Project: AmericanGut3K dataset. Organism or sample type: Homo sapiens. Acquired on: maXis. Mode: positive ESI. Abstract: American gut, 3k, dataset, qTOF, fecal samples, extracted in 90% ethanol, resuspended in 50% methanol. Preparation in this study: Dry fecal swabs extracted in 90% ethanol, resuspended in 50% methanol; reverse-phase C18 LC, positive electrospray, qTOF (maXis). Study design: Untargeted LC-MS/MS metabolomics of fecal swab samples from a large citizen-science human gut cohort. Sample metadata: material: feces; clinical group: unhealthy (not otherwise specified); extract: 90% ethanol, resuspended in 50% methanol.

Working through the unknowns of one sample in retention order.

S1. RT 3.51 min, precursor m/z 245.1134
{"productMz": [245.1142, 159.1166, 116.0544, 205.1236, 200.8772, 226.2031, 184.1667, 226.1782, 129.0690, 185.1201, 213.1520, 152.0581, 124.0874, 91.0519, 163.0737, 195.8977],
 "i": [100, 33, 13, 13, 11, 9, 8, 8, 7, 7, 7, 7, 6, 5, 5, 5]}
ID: By mass alone: 159.1166 C12H15+. No formula scored well. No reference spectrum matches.

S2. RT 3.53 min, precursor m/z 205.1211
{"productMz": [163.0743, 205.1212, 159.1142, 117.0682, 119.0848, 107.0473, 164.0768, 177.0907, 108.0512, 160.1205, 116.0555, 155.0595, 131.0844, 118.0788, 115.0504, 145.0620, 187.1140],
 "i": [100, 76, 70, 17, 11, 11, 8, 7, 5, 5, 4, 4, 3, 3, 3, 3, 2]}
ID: Precursor loses C3H6 to 163.0743, CH2O2 to 159.1142. By mass alone: 119.0848 C9H11+. No formula scored well. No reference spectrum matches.

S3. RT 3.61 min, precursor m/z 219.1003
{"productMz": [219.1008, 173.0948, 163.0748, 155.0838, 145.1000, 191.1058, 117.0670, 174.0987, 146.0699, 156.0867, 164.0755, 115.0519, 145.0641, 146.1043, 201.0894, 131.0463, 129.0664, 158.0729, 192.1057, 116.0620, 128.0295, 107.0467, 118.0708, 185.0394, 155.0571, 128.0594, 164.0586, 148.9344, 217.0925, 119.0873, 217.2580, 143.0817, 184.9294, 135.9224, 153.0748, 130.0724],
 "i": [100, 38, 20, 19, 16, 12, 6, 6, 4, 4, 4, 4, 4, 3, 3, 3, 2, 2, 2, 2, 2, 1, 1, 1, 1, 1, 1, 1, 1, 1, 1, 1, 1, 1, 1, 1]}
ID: Precursor loses CO to 191.1058, CH2O2 to 173.0948, CH2O2 + H2O to 155.0838, C2H2O3 to 145.1000. Ion formula C13H15O3+; adduct and structure open. This scan alone may not settle the call. Estimated probability 0.98.

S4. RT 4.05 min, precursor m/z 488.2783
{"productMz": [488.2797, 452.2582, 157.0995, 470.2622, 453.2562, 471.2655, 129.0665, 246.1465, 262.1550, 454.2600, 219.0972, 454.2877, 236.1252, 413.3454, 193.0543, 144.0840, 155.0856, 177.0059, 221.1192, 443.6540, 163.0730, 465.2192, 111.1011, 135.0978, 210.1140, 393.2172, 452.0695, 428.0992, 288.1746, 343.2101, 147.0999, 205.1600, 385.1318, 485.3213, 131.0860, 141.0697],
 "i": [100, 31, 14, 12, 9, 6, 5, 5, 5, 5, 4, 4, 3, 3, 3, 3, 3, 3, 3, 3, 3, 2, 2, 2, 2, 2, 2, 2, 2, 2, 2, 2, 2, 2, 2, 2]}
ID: Precursor loses H2S to 454.2877, 2 H2O to 452.2582. By mass alone: 155.0856 C12H11+, 141.0697 C11H9+, 131.0860 C10H11+. No formula scored well. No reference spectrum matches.

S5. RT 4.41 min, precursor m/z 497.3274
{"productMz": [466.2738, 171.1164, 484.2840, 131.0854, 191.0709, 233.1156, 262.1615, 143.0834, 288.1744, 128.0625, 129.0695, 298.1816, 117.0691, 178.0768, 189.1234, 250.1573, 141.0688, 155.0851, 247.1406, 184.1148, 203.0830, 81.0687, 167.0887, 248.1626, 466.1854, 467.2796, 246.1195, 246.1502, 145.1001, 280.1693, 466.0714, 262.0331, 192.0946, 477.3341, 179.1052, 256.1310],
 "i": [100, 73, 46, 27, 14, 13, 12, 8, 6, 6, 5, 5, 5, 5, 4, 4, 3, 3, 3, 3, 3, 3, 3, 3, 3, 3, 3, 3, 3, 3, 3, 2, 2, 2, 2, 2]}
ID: By mass alone: 171.1164 C13H15+, 131.0854 C10H11+. No formula scored well. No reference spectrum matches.

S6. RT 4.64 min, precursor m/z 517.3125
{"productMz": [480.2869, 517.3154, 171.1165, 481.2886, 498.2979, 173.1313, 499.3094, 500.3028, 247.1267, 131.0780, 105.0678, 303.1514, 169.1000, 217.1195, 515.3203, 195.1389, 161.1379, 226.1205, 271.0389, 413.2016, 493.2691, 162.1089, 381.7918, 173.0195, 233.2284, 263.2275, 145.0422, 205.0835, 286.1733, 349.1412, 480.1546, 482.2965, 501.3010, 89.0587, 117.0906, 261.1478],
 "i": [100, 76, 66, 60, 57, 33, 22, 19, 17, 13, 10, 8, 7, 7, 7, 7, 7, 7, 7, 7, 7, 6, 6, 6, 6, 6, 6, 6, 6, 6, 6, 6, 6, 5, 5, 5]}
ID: Precursor loses 2 H2O to 481.2886. By mass alone: 171.1165 C13H15+, 89.0587 C4H9O2+. No formula scored well. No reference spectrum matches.

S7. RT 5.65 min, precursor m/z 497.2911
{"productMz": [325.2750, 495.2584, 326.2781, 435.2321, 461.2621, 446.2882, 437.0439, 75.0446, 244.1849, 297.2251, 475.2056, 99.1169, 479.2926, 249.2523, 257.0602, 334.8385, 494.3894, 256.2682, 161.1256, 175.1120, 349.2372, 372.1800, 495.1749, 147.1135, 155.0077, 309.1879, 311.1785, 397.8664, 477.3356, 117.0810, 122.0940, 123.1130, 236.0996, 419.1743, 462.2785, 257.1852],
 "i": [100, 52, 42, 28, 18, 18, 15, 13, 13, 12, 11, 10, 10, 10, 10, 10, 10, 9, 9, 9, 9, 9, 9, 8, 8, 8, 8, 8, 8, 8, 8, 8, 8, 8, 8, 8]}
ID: By mass alone: 99.1169 C7H15+, 75.0446 C3H7O2+. No formula scored well. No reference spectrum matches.

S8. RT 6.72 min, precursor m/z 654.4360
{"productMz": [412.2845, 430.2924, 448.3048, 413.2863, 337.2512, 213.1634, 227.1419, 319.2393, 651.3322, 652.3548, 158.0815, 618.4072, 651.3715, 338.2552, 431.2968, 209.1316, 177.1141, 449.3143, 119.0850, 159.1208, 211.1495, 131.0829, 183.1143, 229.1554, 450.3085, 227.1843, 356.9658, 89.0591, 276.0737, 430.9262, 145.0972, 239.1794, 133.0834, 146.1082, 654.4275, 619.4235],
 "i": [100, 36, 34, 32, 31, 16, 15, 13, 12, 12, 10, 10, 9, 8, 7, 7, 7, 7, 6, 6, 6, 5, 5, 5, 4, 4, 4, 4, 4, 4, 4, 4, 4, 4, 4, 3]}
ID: By mass alone: 158.0815 C7H12NO3+, 119.0850 C9H11+. Candidate ion formulas, none certain: C39H60NO7+ (80% of fragment height). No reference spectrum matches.

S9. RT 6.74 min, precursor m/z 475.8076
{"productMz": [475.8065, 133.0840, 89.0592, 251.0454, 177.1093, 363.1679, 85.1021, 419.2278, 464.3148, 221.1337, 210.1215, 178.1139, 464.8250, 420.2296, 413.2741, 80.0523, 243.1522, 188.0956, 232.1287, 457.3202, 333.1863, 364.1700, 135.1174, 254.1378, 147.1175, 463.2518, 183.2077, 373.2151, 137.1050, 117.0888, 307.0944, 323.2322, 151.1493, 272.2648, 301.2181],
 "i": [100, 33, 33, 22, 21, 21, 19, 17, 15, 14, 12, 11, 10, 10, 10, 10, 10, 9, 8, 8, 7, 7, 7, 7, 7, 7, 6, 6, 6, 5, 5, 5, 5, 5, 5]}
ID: By mass alone: 147.1175 C11H15+, 135.1174 C10H15+, 89.0592 C4H9O2+. No formula scored well. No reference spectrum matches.

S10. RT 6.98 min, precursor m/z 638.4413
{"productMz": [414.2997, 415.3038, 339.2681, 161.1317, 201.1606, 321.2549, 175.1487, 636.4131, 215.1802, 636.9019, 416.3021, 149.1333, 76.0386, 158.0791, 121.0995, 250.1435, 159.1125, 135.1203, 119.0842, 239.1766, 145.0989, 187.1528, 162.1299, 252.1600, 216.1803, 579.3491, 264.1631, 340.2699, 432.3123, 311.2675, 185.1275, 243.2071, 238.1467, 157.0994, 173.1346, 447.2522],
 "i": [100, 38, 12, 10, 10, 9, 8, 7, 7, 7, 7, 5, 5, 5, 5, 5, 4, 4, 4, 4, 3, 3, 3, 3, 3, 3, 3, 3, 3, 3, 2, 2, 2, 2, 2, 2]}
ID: Likely formula C39H59NO6 ([M+H]+, ion C39H60NO6+). Estimated probability 0.73.
Chance of each structure for C39H59NO6 [M+H]+: CC(C)Cc1ccc(C(C)C(=O)OC2CCC3(C)C(C2)CC(O)C2C3CCC3(C)C(C(C)CCC(=O)NCC(=O)O)CCC23)cc1 (in silico) 14%; CC(C)Cc1ccc(C(C)C(=O)OC2CC3CC(O)CCC3(C)C3CCC4(C)C(C(C)CCC(=O)NCC(=O)O)CCC4C23)cc1 (in silico) 4%; something else 82%

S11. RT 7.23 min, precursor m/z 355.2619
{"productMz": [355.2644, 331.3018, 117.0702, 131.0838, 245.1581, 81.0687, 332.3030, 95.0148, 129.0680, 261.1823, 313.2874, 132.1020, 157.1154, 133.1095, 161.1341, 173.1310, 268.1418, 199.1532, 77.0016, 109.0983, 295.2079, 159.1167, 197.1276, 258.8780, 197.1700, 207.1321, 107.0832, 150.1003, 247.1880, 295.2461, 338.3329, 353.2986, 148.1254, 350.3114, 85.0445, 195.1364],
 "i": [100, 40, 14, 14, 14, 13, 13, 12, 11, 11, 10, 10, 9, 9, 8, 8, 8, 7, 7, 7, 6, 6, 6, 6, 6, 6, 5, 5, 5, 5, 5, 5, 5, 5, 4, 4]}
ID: Tentative composition C24H35O2+. This scan alone may not settle the call.

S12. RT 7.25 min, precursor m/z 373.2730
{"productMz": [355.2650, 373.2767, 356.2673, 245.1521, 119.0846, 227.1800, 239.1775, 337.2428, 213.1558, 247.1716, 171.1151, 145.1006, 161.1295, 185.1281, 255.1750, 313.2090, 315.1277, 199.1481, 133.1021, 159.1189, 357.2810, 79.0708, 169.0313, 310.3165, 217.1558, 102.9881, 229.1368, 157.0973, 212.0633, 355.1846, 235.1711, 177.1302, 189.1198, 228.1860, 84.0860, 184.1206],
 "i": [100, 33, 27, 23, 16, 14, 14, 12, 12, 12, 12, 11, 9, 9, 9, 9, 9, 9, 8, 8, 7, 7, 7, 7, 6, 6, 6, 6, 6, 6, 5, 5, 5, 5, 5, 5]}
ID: Ion formula C24H37O3+; adduct and structure open. This scan alone may not settle the call.

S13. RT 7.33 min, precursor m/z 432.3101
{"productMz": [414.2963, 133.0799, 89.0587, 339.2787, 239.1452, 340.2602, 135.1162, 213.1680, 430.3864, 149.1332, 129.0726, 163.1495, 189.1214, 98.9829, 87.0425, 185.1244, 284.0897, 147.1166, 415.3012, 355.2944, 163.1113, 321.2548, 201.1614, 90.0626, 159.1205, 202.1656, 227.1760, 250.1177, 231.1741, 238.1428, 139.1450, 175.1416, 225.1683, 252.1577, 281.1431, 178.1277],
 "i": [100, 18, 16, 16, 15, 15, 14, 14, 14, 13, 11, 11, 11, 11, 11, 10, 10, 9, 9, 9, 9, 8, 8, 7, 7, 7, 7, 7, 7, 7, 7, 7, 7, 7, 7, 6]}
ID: Ion formula C26H42NO4+; adduct and structure open. This scan alone may not settle the call.

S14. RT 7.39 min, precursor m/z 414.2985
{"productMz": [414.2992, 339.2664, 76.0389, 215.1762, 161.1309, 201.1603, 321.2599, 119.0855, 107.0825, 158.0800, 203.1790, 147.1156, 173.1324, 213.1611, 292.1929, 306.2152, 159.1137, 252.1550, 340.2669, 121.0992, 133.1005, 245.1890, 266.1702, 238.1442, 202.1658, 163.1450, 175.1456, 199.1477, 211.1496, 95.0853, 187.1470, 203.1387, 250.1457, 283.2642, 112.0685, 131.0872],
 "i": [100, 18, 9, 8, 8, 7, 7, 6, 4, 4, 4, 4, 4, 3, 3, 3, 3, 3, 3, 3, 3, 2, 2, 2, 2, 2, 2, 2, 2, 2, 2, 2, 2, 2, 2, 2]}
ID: Precursor loses C2H5NO2 to 339.2664. Ion formula C26H40NO3+; adduct and structure open. This scan alone may not settle the call.

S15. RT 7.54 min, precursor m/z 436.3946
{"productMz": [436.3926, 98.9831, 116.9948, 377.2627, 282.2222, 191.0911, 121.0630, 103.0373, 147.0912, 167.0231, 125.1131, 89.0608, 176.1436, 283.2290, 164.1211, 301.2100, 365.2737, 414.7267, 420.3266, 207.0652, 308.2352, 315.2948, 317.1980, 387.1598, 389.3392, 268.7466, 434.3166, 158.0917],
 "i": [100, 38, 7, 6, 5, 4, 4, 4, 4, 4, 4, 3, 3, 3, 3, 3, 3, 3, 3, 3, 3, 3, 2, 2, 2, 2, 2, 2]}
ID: By mass alone: 158.0917 C6H12N3O2+, 147.0912 C9H11N2+. No formula scored well. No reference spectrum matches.

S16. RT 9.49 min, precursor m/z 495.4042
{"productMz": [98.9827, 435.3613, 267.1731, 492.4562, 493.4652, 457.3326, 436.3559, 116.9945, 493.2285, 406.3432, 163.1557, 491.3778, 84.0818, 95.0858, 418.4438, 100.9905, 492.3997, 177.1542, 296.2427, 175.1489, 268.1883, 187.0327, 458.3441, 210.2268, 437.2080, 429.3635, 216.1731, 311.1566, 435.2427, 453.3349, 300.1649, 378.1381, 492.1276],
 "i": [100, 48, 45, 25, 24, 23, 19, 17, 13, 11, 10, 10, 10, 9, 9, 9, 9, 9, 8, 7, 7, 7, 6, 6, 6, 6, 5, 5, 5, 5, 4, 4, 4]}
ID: By mass alone: 163.1557 C6H19N4O+, 95.0858 C7H11+. No formula scored well. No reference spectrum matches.
